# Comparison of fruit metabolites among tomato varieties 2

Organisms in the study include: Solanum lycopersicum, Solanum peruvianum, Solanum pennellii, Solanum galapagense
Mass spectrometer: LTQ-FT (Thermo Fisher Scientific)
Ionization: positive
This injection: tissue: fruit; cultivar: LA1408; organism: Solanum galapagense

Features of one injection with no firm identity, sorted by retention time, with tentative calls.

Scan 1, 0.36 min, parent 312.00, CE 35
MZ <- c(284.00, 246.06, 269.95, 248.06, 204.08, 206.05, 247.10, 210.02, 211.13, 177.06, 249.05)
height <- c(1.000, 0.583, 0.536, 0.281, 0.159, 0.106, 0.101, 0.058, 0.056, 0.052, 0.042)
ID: Likely inorganic or metal-containing ion. This scan alone may not settle the call. (p = 0.78)

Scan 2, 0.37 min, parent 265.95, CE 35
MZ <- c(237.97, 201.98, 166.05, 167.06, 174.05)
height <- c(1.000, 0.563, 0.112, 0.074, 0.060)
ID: Likely inorganic or metal-containing ion. (p = 0.80)

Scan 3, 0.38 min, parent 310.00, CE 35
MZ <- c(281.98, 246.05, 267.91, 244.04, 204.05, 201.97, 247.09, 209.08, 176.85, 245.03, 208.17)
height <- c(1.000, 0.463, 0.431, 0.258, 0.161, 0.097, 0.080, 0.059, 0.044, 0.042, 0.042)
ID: Likely inorganic or metal-containing ion. This scan alone may not settle the call. (p = 0.78)

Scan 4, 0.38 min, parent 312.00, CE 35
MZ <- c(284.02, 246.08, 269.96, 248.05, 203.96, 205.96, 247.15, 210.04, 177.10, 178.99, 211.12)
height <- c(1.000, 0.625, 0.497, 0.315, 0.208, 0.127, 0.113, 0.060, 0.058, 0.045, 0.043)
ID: Likely inorganic or metal-containing ion. This scan alone may not settle the call. (p = 0.78)

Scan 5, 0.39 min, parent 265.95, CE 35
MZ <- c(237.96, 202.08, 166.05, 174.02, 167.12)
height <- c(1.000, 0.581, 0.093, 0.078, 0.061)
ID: Likely inorganic or metal-containing ion. This scan alone may not settle the call. (p = 0.78)

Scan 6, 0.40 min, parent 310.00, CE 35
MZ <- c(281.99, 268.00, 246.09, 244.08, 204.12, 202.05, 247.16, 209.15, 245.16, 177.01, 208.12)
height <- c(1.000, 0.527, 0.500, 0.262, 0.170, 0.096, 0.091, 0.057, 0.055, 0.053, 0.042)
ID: Likely inorganic or metal-containing ion. This scan alone may not settle the call. (p = 0.78)

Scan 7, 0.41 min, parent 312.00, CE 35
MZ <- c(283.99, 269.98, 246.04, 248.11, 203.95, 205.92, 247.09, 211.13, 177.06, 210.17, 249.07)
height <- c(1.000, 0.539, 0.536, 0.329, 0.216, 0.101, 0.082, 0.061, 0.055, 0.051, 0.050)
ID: Likely inorganic or metal-containing ion. This scan alone may not settle the call. (p = 0.78)

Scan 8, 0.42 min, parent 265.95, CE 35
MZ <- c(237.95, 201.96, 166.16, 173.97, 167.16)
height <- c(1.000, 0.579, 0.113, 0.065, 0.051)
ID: Likely inorganic or metal-containing ion. (p = 0.65)

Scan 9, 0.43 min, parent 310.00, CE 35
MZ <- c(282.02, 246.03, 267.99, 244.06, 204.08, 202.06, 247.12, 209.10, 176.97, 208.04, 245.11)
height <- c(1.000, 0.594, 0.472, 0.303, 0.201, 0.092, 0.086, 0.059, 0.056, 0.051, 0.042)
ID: Likely inorganic or metal-containing ion. This scan alone may not settle the call. (p = 0.78)

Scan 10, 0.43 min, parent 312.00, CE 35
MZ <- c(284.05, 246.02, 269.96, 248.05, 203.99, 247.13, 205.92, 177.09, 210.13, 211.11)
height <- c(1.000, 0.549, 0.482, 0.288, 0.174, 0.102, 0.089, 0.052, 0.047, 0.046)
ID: Likely inorganic or metal-containing ion. This scan alone may not settle the call. (p = 0.78)

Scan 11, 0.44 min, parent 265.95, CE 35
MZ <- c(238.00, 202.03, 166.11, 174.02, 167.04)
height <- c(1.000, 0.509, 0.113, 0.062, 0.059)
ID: Likely inorganic or metal-containing ion. This scan alone may not settle the call. (p = 0.78)

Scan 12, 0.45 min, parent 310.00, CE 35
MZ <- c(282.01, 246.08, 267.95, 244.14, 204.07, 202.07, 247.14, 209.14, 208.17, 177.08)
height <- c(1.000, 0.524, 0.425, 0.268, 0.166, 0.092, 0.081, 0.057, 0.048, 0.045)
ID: Likely inorganic or metal-containing ion. This scan alone may not settle the call. (p = 0.78)

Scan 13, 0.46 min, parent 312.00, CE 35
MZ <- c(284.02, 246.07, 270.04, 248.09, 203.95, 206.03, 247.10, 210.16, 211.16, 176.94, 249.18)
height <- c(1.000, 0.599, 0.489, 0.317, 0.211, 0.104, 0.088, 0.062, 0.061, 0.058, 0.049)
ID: Likely inorganic or metal-containing ion. This scan alone may not settle the call. (p = 0.78)

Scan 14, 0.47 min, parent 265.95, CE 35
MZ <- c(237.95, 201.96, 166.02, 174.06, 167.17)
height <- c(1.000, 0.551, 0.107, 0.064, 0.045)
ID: Likely inorganic or metal-containing ion. This scan alone may not settle the call. (p = 0.78)

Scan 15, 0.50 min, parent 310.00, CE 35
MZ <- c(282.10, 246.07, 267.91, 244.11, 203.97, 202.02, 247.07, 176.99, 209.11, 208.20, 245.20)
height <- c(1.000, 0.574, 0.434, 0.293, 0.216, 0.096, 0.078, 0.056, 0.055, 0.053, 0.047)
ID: Likely inorganic or metal-containing ion. This scan alone may not settle the call. (p = 0.78)

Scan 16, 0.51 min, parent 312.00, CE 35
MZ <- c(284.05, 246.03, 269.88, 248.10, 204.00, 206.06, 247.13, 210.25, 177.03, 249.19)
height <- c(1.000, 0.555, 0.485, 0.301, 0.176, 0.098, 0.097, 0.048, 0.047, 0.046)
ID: Likely inorganic or metal-containing ion. This scan alone may not settle the call. (p = 0.78)

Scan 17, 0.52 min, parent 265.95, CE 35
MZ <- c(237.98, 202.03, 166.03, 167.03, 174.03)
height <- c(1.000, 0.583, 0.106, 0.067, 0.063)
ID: Likely inorganic or metal-containing ion. This scan alone may not settle the call. (p = 0.78)

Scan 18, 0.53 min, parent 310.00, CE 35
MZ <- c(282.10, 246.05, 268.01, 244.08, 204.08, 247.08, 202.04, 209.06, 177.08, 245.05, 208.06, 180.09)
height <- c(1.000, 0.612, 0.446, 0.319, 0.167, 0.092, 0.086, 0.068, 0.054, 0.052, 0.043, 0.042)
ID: Likely inorganic or metal-containing ion. This scan alone may not settle the call. (p = 0.78)

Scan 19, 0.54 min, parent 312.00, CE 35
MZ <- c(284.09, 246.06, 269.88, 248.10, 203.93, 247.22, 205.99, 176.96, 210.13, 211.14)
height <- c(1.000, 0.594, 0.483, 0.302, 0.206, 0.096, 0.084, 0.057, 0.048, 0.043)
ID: Likely inorganic or metal-containing ion. This scan alone may not settle the call. (p = 0.78)
